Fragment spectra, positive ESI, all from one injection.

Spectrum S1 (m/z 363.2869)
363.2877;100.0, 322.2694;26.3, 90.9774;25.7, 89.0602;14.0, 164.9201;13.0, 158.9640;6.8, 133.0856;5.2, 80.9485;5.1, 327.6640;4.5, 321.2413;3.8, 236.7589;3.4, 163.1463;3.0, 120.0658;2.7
Neutral losses: C3H6 to 321.2413. Small ions: 120.0658 C4H10NO3+, 89.0602 C4H9O2+. Formula: undetermined. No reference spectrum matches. Elutes at 1.2 min.

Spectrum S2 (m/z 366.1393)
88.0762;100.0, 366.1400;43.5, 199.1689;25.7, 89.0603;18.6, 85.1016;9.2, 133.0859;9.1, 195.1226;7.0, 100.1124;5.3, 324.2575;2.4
Small ions: 100.1124 C6H14N+, 89.0603 C4H9O2+, 88.0762 C4H10NO+, 85.1016 C6H13+. Formula: undetermined. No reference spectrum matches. Elutes at 1.2 min.

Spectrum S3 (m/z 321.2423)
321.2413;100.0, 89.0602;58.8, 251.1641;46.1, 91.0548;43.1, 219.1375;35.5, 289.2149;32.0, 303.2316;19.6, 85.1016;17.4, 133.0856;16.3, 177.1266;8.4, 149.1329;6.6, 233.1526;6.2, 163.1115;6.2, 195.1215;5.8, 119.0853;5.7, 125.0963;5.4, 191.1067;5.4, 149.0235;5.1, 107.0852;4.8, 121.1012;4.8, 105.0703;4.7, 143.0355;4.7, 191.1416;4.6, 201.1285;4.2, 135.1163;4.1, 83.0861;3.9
Small ions: 149.1329 C11H17+, 125.0963 C8H13O+, 121.1012 C9H13+, 105.0703 C8H9+, 91.0548 C7H7+, 89.0602 C4H9O2+, 85.1016 C6H13+, 83.0861 C6H11+. Formula: undetermined. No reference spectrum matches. Elutes at 1.2 min.

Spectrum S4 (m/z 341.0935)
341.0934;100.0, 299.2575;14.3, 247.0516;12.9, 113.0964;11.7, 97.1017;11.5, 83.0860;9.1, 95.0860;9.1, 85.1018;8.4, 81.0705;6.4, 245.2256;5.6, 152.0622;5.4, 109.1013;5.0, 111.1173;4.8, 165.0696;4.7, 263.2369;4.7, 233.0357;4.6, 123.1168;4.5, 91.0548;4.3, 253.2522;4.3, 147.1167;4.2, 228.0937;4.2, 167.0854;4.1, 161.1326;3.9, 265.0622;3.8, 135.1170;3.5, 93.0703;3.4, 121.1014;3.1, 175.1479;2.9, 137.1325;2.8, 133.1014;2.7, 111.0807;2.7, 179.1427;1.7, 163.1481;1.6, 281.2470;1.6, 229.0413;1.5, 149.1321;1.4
Small ions: 137.1325 C10H17+, 135.1170 C10H15+, 133.1014 C10H13+, 123.1168 C9H15+, 121.1014 C9H13+, 113.0964 C7H13O+, 111.1173 C8H15+, 111.0807 C7H11O+, 109.1013 C8H13+, 97.1017 C7H13+, 95.0860 C7H11+, 93.0703 C7H9+, 91.0548 C7H7+, 85.1018 C6H13+, 83.0860 C6H11+, 81.0705 C6H9+. Formula: undetermined. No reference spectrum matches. Elutes at 1.2 min.

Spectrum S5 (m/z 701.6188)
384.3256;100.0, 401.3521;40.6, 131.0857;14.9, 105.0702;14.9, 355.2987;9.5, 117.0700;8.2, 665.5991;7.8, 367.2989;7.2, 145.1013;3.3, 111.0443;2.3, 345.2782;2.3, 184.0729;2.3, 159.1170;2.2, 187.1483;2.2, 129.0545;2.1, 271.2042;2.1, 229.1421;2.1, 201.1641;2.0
Best ion formula, uncertain: C44H81N2O4+. Likely class: Fatty Acyls. (p = 0.67). Elutes at 1.3 min.
Annotated peaks: 665.5991 C44H77N2O2+ | 131.0857 C10H11+ | 117.0700 C9H9+ | 105.0702 C8H9+
Chance of each structure for C44H80N2O4 [M+H]+: 33% CCCCCCC(O)CCCCCCCCCCC(=O)NCc1cccc(CNC(=O)CCCCCCCCCCC(O)CCCCCC)c1 | 67% other

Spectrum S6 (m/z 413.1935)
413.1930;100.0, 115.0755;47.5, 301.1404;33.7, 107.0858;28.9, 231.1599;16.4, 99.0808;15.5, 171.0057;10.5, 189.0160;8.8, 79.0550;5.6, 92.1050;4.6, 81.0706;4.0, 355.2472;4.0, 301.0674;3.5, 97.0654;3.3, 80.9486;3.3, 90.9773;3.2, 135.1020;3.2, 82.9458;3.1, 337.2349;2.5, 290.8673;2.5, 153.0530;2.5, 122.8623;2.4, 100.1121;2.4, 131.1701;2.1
Small ions: 135.1020 C6H15O3+, 115.0755 C6H11O2+, 107.0858 C8H11+, 99.0808 C6H11O+, 97.0654 C6H9O+, 81.0706 C6H9+, 79.0550 C6H7+. Formula: undetermined. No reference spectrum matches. Elutes at 1.3 min.

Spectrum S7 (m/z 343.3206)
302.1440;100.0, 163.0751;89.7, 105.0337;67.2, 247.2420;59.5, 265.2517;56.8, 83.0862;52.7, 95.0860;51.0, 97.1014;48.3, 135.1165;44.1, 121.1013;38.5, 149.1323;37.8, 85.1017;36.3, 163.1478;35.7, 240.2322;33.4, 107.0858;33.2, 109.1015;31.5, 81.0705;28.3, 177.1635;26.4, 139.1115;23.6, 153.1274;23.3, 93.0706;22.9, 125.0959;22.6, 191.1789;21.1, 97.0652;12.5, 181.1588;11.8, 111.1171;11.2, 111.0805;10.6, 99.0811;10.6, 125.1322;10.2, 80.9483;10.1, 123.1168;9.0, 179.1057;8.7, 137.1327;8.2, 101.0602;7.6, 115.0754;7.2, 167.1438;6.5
C21H43O3+; most likely C21H42O3 as [M+H]+. No structure assigned. Likely class: Fatty Acyls. (p = 0.98). Elutes at 1.3 min.
Annotated peaks: 247.2420 C18H31+ | 181.1588 C12H21O+ | 177.1635 C13H21+ | 167.1438 C11H19O+ | 163.1478 C12H19+ | 153.1274 C10H17O+ | 149.1323 C11H17+ | 139.1115 C9H15O+ | 137.1327 C10H17+ | 135.1165 C10H15+ | 125.1322 C9H17+ | 125.0959 C8H13O+ | 123.1168 C9H15+ | 121.1013 C9H13+ | 115.0754 C6H11O2+ | 111.1171 C8H15+ | 111.0805 C7H11O+ | 109.1015 C8H13+ | 107.0858 C8H11+ | 101.0602 C5H9O2+ | 99.0811 C6H11O+ | 97.1014 C7H13+ | 97.0652 C6H9O+ | 95.0860 C7H11+ | 93.0706 C7H9+ | 85.1017 C6H13+ | 83.0862 C6H11+ | 81.0705 C6H9+

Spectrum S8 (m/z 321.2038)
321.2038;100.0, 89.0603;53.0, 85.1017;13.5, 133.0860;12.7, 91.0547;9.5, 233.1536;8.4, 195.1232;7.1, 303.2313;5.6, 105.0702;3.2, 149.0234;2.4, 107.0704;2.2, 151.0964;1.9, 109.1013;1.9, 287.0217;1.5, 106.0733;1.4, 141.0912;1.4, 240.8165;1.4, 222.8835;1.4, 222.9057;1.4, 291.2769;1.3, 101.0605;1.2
Small ions: 133.0860 C6H13O3+, 105.0702 C8H9+, 91.0547 C7H7+, 89.0603 C4H9O2+, 85.1017 C6H13+. Formula: undetermined. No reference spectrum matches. Elutes at 1.3 min.

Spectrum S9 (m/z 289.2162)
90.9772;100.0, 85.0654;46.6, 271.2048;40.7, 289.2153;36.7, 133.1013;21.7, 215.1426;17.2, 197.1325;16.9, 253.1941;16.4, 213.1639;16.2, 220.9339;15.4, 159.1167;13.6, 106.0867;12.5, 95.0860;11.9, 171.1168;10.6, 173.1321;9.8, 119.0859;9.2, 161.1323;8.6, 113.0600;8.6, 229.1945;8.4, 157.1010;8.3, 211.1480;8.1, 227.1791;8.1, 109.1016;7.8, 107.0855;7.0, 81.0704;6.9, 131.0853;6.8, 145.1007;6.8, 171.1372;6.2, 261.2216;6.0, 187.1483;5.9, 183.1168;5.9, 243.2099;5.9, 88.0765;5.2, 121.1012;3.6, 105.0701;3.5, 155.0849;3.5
Best ion formula, uncertain: C19H29O2+. This spectrum alone may not be enough to confirm it. Elutes at 1.3 min.

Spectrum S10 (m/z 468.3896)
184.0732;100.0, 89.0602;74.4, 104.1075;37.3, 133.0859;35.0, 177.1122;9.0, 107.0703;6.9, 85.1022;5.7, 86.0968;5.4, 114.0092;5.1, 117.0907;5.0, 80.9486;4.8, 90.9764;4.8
Small ions: 107.0703 C4H11O3+, 104.1075 C5H14NO+, 89.0602 C4H9O2+, 86.0968 C5H12N+. Formula: undetermined. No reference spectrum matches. Elutes at 1.3 min.

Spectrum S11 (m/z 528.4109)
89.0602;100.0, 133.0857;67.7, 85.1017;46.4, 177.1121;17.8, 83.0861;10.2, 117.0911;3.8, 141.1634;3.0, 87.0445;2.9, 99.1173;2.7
[M+NH4]+ of C26H54O9; a weak lead is CCCCCCCCCCOCCOCCOCCOCCOCCOCCOCCOCCO or something close to it. Likely class: Organooxygen compounds. (p = 0.52). Elutes at 1.3 min.
Annotated peaks: 177.1121 C8H17O4+ | 133.0857 C6H13O3+ | 89.0602 C4H9O2+ | 85.1017 C6H13+ | 83.0861 C6H11+
Chance of each structure for C26H54O9 [M+NH4]+: 47% CCCCCCCCCCOCCOCCOCCOCCOCCOCCOCCOCCO | 8% CC(C)CCCCCCCOCCOCCOCCOCCOCCOCCOCCOCCO | 4% CCCCCC(CCC)COCCOCCOCCOCCOCCOCCOCCOCCO | 41% other

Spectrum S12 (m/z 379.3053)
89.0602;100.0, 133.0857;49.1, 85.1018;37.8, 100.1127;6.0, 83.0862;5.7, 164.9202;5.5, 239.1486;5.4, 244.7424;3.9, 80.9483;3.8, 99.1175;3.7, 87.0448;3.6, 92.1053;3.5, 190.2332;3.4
[M+H]+ of C20H42O6; a weak lead is 2-[2-[2-[2-(2-decoxyethoxy)ethoxy]ethoxy]ethoxy]ethanol, CCCCCCCCCCOCCOCCOCCOCCOCCO or something close to it. (p = 0.51). Elutes at 1.4 min.
Annotated peaks: 133.0857 C6H13O3+ | 89.0602 C4H9O2+ | 85.1018 C6H13+ | 83.0862 C6H11+
Chance of each structure for C20H42O6 [M+H]+: 37% 2-[2-[2-[2-(2-decoxyethoxy)ethoxy]ethoxy]ethoxy]ethanol, CCCCCCCCCCOCCOCCOCCOCCOCCO | 6% CCCCCCC(C)CCOCCOCCOCCOCCOCCO | 57% other

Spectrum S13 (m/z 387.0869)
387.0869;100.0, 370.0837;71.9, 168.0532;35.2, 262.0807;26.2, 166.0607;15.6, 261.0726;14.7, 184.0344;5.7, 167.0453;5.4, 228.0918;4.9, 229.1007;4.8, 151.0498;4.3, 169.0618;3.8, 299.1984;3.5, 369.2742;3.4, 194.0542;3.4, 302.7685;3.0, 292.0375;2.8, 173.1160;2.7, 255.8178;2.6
Small ions: 169.0618 C7H9N2O3+, 167.0453 C7H7N2O3+. Formula: undetermined. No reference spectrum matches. Elutes at 1.4 min.

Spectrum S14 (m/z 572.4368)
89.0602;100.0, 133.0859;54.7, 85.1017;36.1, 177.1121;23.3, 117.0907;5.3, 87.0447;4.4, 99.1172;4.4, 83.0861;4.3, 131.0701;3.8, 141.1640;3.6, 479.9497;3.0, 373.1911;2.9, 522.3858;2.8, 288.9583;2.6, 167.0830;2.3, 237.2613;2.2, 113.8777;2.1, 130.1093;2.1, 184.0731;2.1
[M+NH4]+ of C28H58O10; a weak lead is CCCCCCCCCCOCCOCCOCCOCCOCCOCCOCCOCCOCCO or something close to it. Likely class: Organooxygen compounds. (p = 0.52). Elutes at 1.4 min.
Annotated peaks: 177.1121 C8H17O4+ | 133.0859 C6H13O3+ | 117.0907 C6H13O2+ | 99.1172 C7H15+ | 89.0602 C4H9O2+ | 87.0447 C4H7O2+ | 85.1017 C6H13+ | 83.0861 C6H11+
Chance of each structure for C28H58O10 [M+NH4]+: 32% CCCCCCCCCCOCCOCCOCCOCCOCCOCCOCCOCCOCCO | 4% CC(C)CCCCCCCOCCOCCOCCOCCOCCOCCOCCOCCOCCO | 64% other

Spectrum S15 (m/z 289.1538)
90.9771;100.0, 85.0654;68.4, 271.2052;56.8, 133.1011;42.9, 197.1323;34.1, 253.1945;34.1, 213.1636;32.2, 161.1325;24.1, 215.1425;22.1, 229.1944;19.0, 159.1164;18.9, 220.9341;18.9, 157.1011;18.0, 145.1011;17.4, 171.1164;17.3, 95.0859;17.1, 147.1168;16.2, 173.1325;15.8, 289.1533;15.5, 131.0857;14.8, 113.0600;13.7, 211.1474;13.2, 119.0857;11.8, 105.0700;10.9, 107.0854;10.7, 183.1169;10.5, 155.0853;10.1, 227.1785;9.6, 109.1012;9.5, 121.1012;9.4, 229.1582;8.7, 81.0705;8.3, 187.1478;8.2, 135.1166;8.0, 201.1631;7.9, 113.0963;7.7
Best ion formula, uncertain: C12H27NaO4P+. This spectrum alone may not be enough to confirm it. Some main peaks are unassigned, so the spectrum may be mixed. Elutes at 1.4 min.

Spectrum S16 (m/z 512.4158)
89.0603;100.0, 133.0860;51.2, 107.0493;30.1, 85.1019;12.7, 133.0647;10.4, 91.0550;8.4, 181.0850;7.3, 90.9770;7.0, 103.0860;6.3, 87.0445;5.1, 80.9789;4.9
Small ions: 133.0860 C6H13O3+, 107.0493 C7H7O+, 91.0550 C7H7+, 89.0603 C4H9O2+, 87.0445 C4H7O2+, 85.1019 C6H13+. Formula: undetermined. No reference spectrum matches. Elutes at 1.4 min.

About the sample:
Organism: Homo sapiens
MS platform: Exactive (Thermo Scientific)
Material: hepatoma cells
Treatment: palmitate
Strain: HepG2
Extract: chloroform/methanol
Dataset: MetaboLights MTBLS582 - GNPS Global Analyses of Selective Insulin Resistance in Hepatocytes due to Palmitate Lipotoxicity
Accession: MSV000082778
